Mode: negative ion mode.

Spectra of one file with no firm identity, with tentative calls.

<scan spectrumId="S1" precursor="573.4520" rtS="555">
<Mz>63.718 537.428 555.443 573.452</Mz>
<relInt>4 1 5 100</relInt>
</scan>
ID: The ion is C36H61O5-. Another ion of the same compound would help confirm this.

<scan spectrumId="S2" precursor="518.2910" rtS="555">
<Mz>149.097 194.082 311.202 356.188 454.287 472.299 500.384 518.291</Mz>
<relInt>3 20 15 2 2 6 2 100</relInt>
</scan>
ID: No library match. Tentative formulas, best first: C32H40NO5- (score 0.84, explains 88%). Top candidate: [M-H]- of C32H41NO5. Under C32H40NO5-: fragment formulas: 356.188 C21H26NO4-, 311.202 C21H27O2-, 194.082 C10H12NO3-, 149.097 C10H13O-.

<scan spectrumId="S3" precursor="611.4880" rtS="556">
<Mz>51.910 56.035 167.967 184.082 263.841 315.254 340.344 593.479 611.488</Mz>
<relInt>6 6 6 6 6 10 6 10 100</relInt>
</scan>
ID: Tentative composition C36H67O7-.

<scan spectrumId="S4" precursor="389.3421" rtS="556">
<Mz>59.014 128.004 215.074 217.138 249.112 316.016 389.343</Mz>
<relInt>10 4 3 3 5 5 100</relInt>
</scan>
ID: Tentative composition C26H45O2-.

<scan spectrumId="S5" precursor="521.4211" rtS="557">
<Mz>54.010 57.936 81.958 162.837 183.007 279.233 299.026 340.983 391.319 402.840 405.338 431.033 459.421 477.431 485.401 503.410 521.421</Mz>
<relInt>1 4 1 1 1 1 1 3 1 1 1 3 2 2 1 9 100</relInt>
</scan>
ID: Tentative composition C32H57O5-.
Assigned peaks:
- 521.421 C32H57O5- (precursor)
- 503.410 C32H55O4- loss of H2O
- 485.401 C32H53O3- loss of 2 H2O
- 477.431 C31H57O3- loss of CO2
- 459.421 C31H55O2- loss of CH2O3
- 405.338 C26H45O3-
- 279.233 C18H31O2-

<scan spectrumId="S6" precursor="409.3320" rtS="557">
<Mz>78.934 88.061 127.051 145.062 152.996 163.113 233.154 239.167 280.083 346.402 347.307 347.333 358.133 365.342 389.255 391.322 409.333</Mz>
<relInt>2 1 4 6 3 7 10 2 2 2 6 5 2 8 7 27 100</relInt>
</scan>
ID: Likely formula C25H46O4 ([M-H]-, ion C25H45O4-).
Assigned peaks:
- 409.333 C25H45O4- (precursor)
- 391.322 C25H43O3- loss of H2O
- 365.342 C24H45O2- loss of CO2
- 347.333 C24H43O- loss of CH2O3
- 163.113 C11H15O-

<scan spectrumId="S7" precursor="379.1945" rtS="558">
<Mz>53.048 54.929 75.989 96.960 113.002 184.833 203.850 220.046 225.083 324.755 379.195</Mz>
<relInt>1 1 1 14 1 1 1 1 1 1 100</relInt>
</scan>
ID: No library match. Tentative formulas, best first: C21H31O4S- (score 0.10, explains 32%).

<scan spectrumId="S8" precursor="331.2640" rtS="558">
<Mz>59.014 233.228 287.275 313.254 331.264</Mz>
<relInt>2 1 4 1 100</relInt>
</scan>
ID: Likely formula C22H36O2 ([M-H]-, ion C22H35O2-). Class: Fatty Acyls.
Assigned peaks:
- 331.264 C22H35O2- (precursor)
- 313.254 C22H33O- loss of H2O
- 287.275 C21H35- loss of CO2
- 233.228 C17H29- loss of C5H6O2
- 59.014 C2H3O2-

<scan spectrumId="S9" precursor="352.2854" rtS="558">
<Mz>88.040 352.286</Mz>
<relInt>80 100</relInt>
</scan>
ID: A weak lead: FA 18:1 amide of alanine, C21H39NO3, [M-H]-.
Assigned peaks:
- 352.286 C21H38NO3- (precursor)
- 88.040 C3H6NO2-

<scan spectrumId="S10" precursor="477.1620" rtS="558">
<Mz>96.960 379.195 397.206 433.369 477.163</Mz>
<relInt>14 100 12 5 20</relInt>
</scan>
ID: Likely formula C21H34O8S2 ([M-H]-, ion C21H33O8S2-).
Candidates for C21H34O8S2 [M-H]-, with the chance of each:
- pregnenediol disulfate, CC(OS(=O)(=O)O)C1CCC2C3CC=C4CC(OS(=O)(=O)O)CCC4(C)C3CCC12C 50%
- not listed 50%
Assigned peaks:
- 477.163 C21H33O8S2- (precursor)
- 397.206 C21H33O5S- loss of SO3
- 379.195 C21H31O4S- loss of H2O4S
- 96.960 HO4S-

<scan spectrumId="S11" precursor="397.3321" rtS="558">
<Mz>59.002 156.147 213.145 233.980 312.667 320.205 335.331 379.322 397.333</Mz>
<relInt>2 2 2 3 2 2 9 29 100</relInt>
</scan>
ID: Likely formula C24H46O4 ([M-H]-, ion C24H45O4-).
Candidates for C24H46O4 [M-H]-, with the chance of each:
- Tetracosanedioic acid, O=C(O)CCCCCCCCCCCCCCCCCCCCCCC(=O)O 14%
- not listed 86%
Assigned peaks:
- 397.333 C24H45O4- (precursor)
- 379.322 C24H43O3- loss of H2O

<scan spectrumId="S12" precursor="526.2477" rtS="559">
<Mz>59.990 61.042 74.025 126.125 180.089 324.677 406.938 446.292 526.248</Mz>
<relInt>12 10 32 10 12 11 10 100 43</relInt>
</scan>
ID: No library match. Tentative formulas, best first: C26H40NO8S- (score 0.24, explains 44%). Losses from the precursor: SO3 to 446.292.

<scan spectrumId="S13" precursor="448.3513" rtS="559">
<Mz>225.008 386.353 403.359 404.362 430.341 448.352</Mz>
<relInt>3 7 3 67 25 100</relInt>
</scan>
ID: The ion is C28H47O4-. The selected precursor is its M+1 isotope peak.

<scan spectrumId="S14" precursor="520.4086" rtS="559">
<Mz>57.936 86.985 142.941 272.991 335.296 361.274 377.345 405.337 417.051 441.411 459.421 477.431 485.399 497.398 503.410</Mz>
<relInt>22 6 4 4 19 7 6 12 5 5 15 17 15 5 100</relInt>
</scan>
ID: The ion is C32H55O5-. The selected precursor is its M+1 isotope peak.

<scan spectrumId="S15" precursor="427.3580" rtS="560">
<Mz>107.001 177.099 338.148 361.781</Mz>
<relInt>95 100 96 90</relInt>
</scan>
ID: Tentative composition C29H47O2-.

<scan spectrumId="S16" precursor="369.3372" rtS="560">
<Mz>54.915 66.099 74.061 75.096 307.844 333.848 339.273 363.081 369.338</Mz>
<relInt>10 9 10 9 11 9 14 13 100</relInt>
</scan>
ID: Tentative composition C23H45O3-.

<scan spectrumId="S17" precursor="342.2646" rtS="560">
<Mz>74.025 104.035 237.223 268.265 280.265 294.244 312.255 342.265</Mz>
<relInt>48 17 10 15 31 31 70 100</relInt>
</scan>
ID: Likely Ser-C16:0, CCCCCCCCCCCCCCCC(=O)NC(CO)C(=O)O or a close isomer (C19H37NO4, [M-H]-). Class: Carboxylic acids and derivatives.
Candidates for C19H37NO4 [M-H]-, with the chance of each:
- Ser-C16:0, CCCCCCCCCCCCCCCC(=O)NC(CO)C(=O)O 86%
- not listed 14%
Assigned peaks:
- 342.265 C19H36NO4- (precursor)
- 312.255 C18H34NO3- loss of CH2O
- 294.244 C18H32NO2- loss of CH4O2
- 280.265 C18H34NO- loss of CH2O3
- 268.265 C17H34NO- loss of C2H2O3
- 237.223 C16H29O-
- 104.035 C3H6NO3-
- 74.025 C2H4NO2-

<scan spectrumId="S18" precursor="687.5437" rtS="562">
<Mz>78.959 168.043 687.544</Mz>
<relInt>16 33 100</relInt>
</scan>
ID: Likely formula C38H77N2O6P ([M-H]-, ion C38H76N2O6P-).
Candidates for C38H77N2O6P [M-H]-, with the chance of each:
- CCCCCCCCCCCCCC=CC(O)C(COP(=O)(O)OCCN(C)C)NC(=O)CCCCCCCCCCCCCCC 21%
- not listed 79%
Assigned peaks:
- 687.544 C38H76N2O6P- (precursor)
- 168.043 C4H11NO4P-
- 78.959 O3P-

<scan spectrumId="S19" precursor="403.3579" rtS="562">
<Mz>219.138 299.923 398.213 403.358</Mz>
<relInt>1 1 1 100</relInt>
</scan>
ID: Tentative composition C27H47O2-.
